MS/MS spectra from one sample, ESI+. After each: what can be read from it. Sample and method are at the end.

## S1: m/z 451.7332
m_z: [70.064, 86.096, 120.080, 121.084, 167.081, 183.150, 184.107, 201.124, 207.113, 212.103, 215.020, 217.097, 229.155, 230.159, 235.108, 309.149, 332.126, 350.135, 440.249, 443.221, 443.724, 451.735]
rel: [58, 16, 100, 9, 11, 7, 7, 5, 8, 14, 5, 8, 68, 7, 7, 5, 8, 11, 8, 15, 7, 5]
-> By mass alone: 167.081 C8H11N2O2+, 120.080 C8H10N+, 86.096 C5H12N+, 70.064 C4H8N+. No confident formula. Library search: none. Elutes at 345 s.

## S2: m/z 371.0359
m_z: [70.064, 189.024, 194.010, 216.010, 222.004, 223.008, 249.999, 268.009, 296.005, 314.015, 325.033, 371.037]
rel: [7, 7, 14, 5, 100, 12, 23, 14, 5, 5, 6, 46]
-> Tentative formulas, best first: C10H13N4NaO8P+ (score 0.18, explains 87%). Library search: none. Elutes at 347 s.

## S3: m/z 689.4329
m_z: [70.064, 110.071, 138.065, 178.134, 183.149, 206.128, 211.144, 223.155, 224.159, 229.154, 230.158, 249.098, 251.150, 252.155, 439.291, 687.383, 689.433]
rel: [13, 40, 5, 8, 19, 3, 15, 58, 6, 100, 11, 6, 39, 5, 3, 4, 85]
ann: ["C4H8N+", "C5H8N3+", "C6H8N3O+", "C10H16N3+", "C10H19N2O+", null, "C11H19N2O2+", "C11H19N4O+", null, "C11H21N2O3+", null, null, "C12H19N4O2+", null, null, null, "C34H57N8O7+ precursor"]
-> [M+H]+ of C34H56N8O7; a weak lead is CC(C)CC(NC(=O)C1CCCN1C(=O)C(CC(C)C)NC(=O)C1CCCN1C(=O)C(CC(C)C)NC(=O)C(N)Cc1cnc[nH]1)C(=O)O or something close to it. Elutes at 347 s.
Chance of each structure for C34H56N8O7 [M+H]+: 0.31 CC(C)CC(NC(=O)C1CCCN1C(=O)C(CC(C)C)NC(=O)C1CCCN1C(=O)C(CC(C)C)NC(=O)C(N)Cc1cnc[nH]1)C(=O)O | 0.04 CC(C)CC(N)C(=O)NC(Cc1cnc[nH]1)C(=O)NC(CC(C)C)C(=O)N1CCCC1C(=O)NC(CC(C)C)C(=O)N1CCCC1C(=O)O | 0.65 something else

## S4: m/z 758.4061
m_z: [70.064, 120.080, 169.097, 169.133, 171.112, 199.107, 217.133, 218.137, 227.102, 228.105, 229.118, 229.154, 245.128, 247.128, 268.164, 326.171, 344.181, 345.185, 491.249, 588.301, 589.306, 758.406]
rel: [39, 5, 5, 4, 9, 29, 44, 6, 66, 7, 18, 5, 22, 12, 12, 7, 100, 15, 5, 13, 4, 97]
ann: ["C4H8N+", "C8H10N+", "C8H13N2O2+", null, "C8H15N2O2+", "C9H15N2O3+", "C13H17N2O+", null, null, null, "C10H17N2O4+", "C11H21N2O3+", "C14H17N2O2+", null, "C13H22N3O3+", null, null, null, null, "C29H42N5O8+ (loss of C8H14N2O2)", null, "C37H56N7O10+ precursor"]
-> C37H56N7O10+; most likely C37H55N7O10 as [M+H]+. No structure assigned. Likely class: Carboxylic acids and derivatives. Elutes at 349 s.
Chance of each structure for C37H55N7O10 [M+H]+: 0.22 CC(NC(=O)C(N)C(C)C)C(=O)N1CCCC1C(=O)NC(Cc1ccccc1)C(=O)N1CCCC1C(=O)NC(CCC(=O)O)C(=O)NC(C(=O)O)C(C)C (in silico) | 0.78 something else

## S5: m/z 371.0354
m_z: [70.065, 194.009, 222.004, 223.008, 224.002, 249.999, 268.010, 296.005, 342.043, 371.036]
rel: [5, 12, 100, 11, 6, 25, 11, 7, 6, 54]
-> By mass alone: 70.065 C4H8N+. Tentative formulas, best first: C10H13N4NaO8P+ (score 0.22, explains 93%). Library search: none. Elutes at 349 s.

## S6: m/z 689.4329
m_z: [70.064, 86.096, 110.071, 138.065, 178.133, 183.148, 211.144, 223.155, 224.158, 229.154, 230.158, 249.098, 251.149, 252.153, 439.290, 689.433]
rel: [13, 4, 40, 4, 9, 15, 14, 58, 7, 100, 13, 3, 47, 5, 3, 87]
ann: ["C4H8N+", null, "C5H8N3+", null, "C10H16N3+", "C10H19N2O+", "C11H19N2O2+", "C11H19N4O+", null, "C11H21N2O3+", null, null, "C12H19N4O2+", null, null, "C34H57N8O7+ precursor"]
-> [M+H]+ of C34H56N8O7; a weak lead is CC(C)CC(NC(=O)C1CCCN1C(=O)C(CC(C)C)NC(=O)C1CCCN1C(=O)C(CC(C)C)NC(=O)C(N)Cc1cnc[nH]1)C(=O)O or something close to it. Elutes at 349 s.
Chance of each structure for C34H56N8O7 [M+H]+: 0.31 CC(C)CC(NC(=O)C1CCCN1C(=O)C(CC(C)C)NC(=O)C1CCCN1C(=O)C(CC(C)C)NC(=O)C(N)Cc1cnc[nH]1)C(=O)O | 0.04 CC(C)CC(N)C(=O)NC(Cc1cnc[nH]1)C(=O)NC(CC(C)C)C(=O)N1CCCC1C(=O)NC(CC(C)C)C(=O)N1CCCC1C(=O)O | 0.65 something else

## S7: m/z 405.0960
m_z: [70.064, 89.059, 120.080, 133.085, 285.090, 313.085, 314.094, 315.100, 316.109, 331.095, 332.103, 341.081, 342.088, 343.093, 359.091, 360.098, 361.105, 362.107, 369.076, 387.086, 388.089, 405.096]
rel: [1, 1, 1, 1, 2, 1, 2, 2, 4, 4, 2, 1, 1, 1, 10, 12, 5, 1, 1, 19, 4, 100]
ann: [null, null, null, null, "C20H13O2+ (loss of C3H4O5)", "C21H13O3+ (loss of C2H4O4)", null, "C21H15O3+ (loss of C2H2O4)", "C21H16O3+•", "C21H15O4+ (loss of C2H2O3)", null, "C22H13O4+ (loss of CH2O2 + H2O)", null, null, "C22H15O5+ (loss of CH2O2)", "C22H16O5+•", "C22H17O5+ (loss of CO2)", null, null, "C23H15O6+ (loss of H2O)", null, "C23H17O7+ precursor"]
-> C23H17O7+; most likely C23H16O7 as [M+H]+. No structure assigned. Elutes at 350 s.
Chance of each structure for C23H16O7 [M+H]+: 0.08 Cc1c(O)c(C)c(C(=O)O)c2c1Oc1cc(O)ccc1C21OC(=O)c2ccccc21 | 0.04 Cc1c(O)ccc2c1Oc1c(ccc(O)c1C)C21OC(=O)c2c(C(=O)O)cccc21 | 0.03 Cc1c(C)c2c(c(C(=O)O)c1O)Oc1cc(O)ccc1C21OC(=O)c2ccccc21 | 0.85 something else

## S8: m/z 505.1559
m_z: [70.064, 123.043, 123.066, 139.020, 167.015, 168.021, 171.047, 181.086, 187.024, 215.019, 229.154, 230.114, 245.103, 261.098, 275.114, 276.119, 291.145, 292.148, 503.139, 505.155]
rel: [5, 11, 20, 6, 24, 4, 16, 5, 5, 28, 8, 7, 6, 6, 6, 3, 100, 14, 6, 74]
ann: ["C4H8N+", "C7H7O2+", "C5H7N4+", "C7H7OS+", "C8H7O2S+", null, "C8H11O2S+", "C10H13O3+", null, null, "C11H21N2O3+", null, "C12H13N4O2+", "C12H13N4O3+", "C13H15N4O3+", null, null, null, null, "C23H29N4O5S2+ precursor"]
-> Ion formula probably C23H29N4O5S2+. Elutes at 350 s.

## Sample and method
Organism: Burkholderia cenocepacia
Instrument: impact II
Extract: C18 SPE
Strain: J2315
Genotype: wild type
Medium: M9 minimal medium
Method: positive mode, impact II
Project: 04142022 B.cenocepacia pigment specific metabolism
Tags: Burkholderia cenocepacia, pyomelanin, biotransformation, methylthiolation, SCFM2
